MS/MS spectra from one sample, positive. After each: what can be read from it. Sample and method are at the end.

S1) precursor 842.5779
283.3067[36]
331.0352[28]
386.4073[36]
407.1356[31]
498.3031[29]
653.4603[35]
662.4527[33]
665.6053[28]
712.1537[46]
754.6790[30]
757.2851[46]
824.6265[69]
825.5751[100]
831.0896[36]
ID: Best ion formula, uncertain: C50H76N5O6+. Another ion of the same compound would help confirm this. Observed at 14.5 min.

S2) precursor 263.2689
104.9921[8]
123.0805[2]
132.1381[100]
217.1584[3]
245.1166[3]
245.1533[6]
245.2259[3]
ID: Best ion formula, uncertain: C14H35N2O2+. Observed at 14.1 min.
Peak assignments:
  132.1381 C7H18NO+

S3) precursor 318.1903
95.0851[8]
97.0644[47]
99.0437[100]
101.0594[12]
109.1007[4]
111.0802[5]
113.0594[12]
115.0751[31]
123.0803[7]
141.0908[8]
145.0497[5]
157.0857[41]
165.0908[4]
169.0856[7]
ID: C15H28NO6+; most likely C15H24O6 as [M+NH4]+. No structure assigned. Observed at 14.8 min.
Peak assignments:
  169.0856 C9H13O3+
  165.0908 C10H13O2+
  157.0857 C8H13O3+
  145.0497 C6H9O4+
  141.0908 C8H13O2+
  123.0803 C8H11O+
  115.0751 C6H11O2+
  113.0594 C6H9O2+
  111.0802 C7H11O+
  109.1007 C8H13+
  101.0594 C5H9O2+
  99.0437 C5H7O2+
  97.0644 C6H9O+
  95.0851 C7H11+
Candidates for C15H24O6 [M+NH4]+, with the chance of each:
  CC=COC1C(C2COC(C)(C)O2)OC2OC(C)(C)OC21: 0.11
  other: 0.89

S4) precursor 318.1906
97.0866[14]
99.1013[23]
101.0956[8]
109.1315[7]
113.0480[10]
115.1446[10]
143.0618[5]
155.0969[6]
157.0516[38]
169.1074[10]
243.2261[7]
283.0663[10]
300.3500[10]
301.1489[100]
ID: Ion formula C15H28NO6+; adduct and structure open. This scan alone may not settle the call. Much of the strong signal is not assigned to this ion. Observed at 14.1 min.

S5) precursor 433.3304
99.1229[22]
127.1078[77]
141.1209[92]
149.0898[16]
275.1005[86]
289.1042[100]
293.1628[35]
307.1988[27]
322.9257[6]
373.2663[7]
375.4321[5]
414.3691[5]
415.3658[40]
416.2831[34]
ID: Best ion formula, uncertain: C27H45O4+. Much of the strong signal is not assigned to this ion. Observed at 14.6 min.

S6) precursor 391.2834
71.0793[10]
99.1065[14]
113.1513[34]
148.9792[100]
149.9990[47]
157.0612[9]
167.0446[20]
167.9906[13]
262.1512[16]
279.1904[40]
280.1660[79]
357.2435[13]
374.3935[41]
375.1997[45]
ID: Best ion formula, uncertain: C24H39O4+. This scan alone may not settle the call. Much of the strong signal is not assigned to this ion. Observed at 14.9 min.

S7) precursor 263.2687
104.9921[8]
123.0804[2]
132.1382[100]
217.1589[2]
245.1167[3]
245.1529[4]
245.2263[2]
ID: Best ion formula, uncertain: C14H35N2O2+. Observed at 14.9 min.
Peak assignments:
  132.1382 C7H18NO+

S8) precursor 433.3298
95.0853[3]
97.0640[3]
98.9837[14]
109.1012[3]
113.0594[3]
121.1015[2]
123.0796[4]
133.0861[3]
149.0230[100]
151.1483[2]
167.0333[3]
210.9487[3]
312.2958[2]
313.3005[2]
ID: Best ion formula, uncertain: C27H45O4+. Observed at 14.3 min.
Peak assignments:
  149.0230 C8H5O3+

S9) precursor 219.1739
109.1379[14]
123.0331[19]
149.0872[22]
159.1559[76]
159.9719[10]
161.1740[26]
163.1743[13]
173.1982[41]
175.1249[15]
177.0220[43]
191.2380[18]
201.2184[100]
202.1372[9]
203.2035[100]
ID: Best ion formula, uncertain: C15H23O+. This scan alone may not settle the call. Much of the strong signal is not assigned to this ion. Observed at 14.7 min.

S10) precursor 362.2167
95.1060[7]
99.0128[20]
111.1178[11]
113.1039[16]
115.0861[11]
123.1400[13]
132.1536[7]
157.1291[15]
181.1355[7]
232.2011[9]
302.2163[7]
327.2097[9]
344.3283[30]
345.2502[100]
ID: Ion formula C17H32NO7+; adduct and structure open. This scan alone may not settle the call. Much of the strong signal is not assigned to this ion. Observed at 14.4 min.

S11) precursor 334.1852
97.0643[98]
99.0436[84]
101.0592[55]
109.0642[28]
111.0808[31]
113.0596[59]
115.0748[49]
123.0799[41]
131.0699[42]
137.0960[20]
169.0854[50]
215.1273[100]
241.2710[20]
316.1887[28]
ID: Best ion formula, uncertain: C15H28NO7+. This spectrum alone may not be enough to confirm it. Observed at 14.8 min.
Peak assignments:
  215.1273 C11H19O4+
  169.0854 C9H13O3+
  137.0960 C9H13O+
  131.0699 C6H11O3+
  123.0799 C8H11O+
  115.0748 C6H11O2+
  113.0596 C6H9O2+
  111.0808 C7H11O+
  109.0642 C7H9O+
  101.0592 C5H9O2+
  99.0436 C5H7O2+
  97.0643 C6H9O+

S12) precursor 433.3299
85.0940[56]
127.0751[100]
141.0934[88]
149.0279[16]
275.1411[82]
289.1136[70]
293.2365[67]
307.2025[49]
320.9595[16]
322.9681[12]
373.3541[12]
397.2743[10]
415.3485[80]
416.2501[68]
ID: Best ion formula, uncertain: C27H45O4+. Much of the strong signal is not assigned to this ion. Observed at 14.2 min.

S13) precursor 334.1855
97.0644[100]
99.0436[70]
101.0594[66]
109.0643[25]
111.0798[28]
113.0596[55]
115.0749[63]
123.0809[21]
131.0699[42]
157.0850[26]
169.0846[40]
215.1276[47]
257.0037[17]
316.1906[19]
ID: Best ion formula, uncertain: C15H28NO7+. This spectrum alone may not be enough to confirm it. Observed at 14.6 min.
Peak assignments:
  215.1276 C11H19O4+
  157.0850 C8H13O3+
  131.0699 C6H11O3+
  123.0809 C8H11O+
  115.0749 C6H11O2+
  113.0596 C6H9O2+
  111.0798 C7H11O+
  109.0643 C7H9O+
  101.0594 C5H9O2+
  99.0436 C5H7O2+
  97.0644 C6H9O+

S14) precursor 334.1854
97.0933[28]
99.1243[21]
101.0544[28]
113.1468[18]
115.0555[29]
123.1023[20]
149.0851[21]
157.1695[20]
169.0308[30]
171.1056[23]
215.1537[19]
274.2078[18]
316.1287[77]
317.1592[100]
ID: Best ion formula, uncertain: C15H28NO7+. This scan alone may not settle the call. Much of the strong signal is not assigned to this ion. Observed at 14.0 min.

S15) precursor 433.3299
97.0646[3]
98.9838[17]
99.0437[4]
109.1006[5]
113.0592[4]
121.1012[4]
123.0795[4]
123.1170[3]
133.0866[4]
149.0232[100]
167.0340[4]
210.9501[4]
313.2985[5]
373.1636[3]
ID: Best ion formula, uncertain: C27H45O4+. Observed at 14.2 min.
Peak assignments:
  149.0232 C8H5O3+
  123.0795 C8H11O+
  113.0592 C6H9O2+
  109.1006 C8H13+
  99.0437 C5H7O2+

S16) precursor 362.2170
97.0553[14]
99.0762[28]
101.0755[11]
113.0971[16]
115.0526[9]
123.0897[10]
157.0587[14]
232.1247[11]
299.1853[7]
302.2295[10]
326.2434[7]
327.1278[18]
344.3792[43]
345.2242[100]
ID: Ion formula C17H32NO7+; adduct and structure open. This scan alone may not settle the call. Much of the strong signal is not assigned to this ion. Observed at 14.6 min.

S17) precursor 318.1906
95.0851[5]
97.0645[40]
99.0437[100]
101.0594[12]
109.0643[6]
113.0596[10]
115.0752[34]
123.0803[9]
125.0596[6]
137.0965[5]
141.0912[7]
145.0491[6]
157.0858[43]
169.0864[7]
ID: C15H28NO6+; most likely C15H24O6 as [M+NH4]+. No structure assigned. Observed at 14.1 min.
Peak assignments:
  169.0864 C9H13O3+
  157.0858 C8H13O3+
  145.0491 C6H9O4+
  141.0912 C8H13O2+
  137.0965 C9H13O+
  125.0596 C7H9O2+
  123.0803 C8H11O+
  115.0752 C6H11O2+
  113.0596 C6H9O2+
  109.0643 C7H9O+
  101.0594 C5H9O2+
  99.0437 C5H7O2+
  97.0645 C6H9O+
  95.0851 C7H11+
Candidates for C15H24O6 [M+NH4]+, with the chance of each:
  CC=COC1C(C2COC(C)(C)O2)OC2OC(C)(C)OC21: 0.11
  other: 0.89

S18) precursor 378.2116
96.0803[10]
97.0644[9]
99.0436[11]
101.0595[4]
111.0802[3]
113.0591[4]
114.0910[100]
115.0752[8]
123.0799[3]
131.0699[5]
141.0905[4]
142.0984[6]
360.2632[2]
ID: Best ion formula, uncertain: C17H32NO8+. Observed at 14.2 min.
Peak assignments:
  131.0699 C6H11O3+
  115.0752 C6H11O2+
  114.0910 C6H12NO+
  101.0595 C5H9O2+
  99.0436 C5H7O2+
  97.0644 C6H9O+
  96.0803 C6H10N+

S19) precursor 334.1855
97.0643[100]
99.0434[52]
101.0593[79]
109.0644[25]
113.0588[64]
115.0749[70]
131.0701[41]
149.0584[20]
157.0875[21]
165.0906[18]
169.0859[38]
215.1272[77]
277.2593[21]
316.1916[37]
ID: Best ion formula, uncertain: C15H28NO7+. This spectrum alone may not be enough to confirm it. Observed at 14.2 min.
Peak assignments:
  215.1272 C11H19O4+
  169.0859 C9H13O3+
  165.0906 C10H13O2+
  157.0875 C11H11N+•
  131.0701 C6H11O3+
  115.0749 C6H11O2+
  113.0588 C6H9O2+
  109.0644 C7H9O+
  101.0593 C5H9O2+
  99.0434 C5H7O2+
  97.0643 C6H9O+

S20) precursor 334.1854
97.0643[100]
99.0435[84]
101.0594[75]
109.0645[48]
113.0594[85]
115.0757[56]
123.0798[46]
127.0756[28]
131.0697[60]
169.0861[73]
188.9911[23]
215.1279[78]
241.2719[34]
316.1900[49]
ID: Best ion formula, uncertain: C15H28NO7+. This spectrum alone may not be enough to confirm it. Observed at 14.9 min.
Peak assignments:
  215.1279 C11H19O4+
  169.0861 C9H13O3+
  131.0697 C6H11O3+
  127.0756 C7H11O2+
  123.0798 C8H11O+
  115.0757 C6H11O2+
  113.0594 C6H9O2+
  109.0645 C7H9O+
  101.0594 C5H9O2+
  99.0435 C5H7O2+
  97.0643 C6H9O+

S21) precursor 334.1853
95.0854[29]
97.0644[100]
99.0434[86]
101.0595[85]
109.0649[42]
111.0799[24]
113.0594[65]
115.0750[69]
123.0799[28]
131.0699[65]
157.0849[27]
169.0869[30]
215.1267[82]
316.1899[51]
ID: Best ion formula, uncertain: C15H28NO7+. This spectrum alone may not be enough to confirm it. Observed at 14.4 min.
Peak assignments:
  215.1267 C11H19O4+
  157.0849 C8H13O3+
  131.0699 C6H11O3+
  123.0799 C8H11O+
  115.0750 C6H11O2+
  113.0594 C6H9O2+
  111.0799 C7H11O+
  109.0649 C7H9O+
  101.0595 C5H9O2+
  99.0434 C5H7O2+
  97.0644 C6H9O+
  95.0854 C7H11+

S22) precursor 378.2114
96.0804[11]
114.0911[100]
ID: Best ion formula, uncertain: C17H32NO8+. This spectrum alone may not be enough to confirm it. Observed at 14.3 min.

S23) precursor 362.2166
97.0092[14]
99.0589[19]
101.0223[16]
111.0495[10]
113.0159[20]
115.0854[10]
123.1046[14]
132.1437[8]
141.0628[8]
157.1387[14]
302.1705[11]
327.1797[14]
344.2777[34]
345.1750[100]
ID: Ion formula C17H32NO7+; adduct and structure open. This scan alone may not settle the call. Observed at 14.0 min.

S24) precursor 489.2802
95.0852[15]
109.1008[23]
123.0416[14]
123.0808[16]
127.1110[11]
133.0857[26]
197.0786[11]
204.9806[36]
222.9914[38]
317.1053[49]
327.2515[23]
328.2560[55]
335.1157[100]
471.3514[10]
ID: By mass alone: 133.0857 C6H13O3+, 123.0808 C8H11O+, 109.1008 C8H13+, 95.0852 C7H11+. Observed at 14.5 min.

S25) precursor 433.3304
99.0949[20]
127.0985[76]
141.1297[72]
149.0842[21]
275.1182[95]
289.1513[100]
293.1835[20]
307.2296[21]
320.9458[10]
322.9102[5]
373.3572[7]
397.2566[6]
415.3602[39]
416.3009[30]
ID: Best ion formula, uncertain: C27H45O4+. This scan alone may not settle the call. Much of the strong signal is not assigned to this ion. Observed at 14.9 min.

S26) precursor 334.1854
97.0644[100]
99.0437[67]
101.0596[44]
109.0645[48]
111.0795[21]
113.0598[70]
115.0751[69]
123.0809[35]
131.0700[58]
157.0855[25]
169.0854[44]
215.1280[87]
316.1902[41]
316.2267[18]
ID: Best ion formula, uncertain: C15H28NO7+. This scan alone may not settle the call. Observed at 14.0 min.
Peak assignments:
  215.1280 C11H19O4+
  169.0854 C9H13O3+
  157.0855 C8H13O3+
  131.0700 C6H11O3+
  123.0809 C8H11O+
  115.0751 C6H11O2+
  113.0598 C6H9O2+
  111.0795 C7H11O+
  109.0645 C7H9O+
  101.0596 C5H9O2+
  99.0437 C5H7O2+
  97.0644 C6H9O+

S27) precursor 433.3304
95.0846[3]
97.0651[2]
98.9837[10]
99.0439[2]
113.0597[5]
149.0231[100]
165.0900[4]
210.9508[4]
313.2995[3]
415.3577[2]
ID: Best ion formula, uncertain: C27H45O4+. Observed at 14.9 min.
Peak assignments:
  165.0900 C10H13O2+
  149.0231 C8H5O3+
  113.0597 C6H9O2+

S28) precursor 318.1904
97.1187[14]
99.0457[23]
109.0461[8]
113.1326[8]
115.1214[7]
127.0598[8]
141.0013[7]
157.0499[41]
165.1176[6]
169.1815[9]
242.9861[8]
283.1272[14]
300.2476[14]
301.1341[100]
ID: Ion formula C15H28NO6+; adduct and structure open. This scan alone may not settle the call. Much of the strong signal is not assigned to this ion. Observed at 14.8 min.

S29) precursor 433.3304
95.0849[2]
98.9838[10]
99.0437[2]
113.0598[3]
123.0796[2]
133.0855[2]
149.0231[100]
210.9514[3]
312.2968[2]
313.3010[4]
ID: Best ion formula, uncertain: C27H45O4+. Observed at 14.6 min.
Peak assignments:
  149.0231 C8H5O3+

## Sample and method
Instrument: LTQ Velos ETD
This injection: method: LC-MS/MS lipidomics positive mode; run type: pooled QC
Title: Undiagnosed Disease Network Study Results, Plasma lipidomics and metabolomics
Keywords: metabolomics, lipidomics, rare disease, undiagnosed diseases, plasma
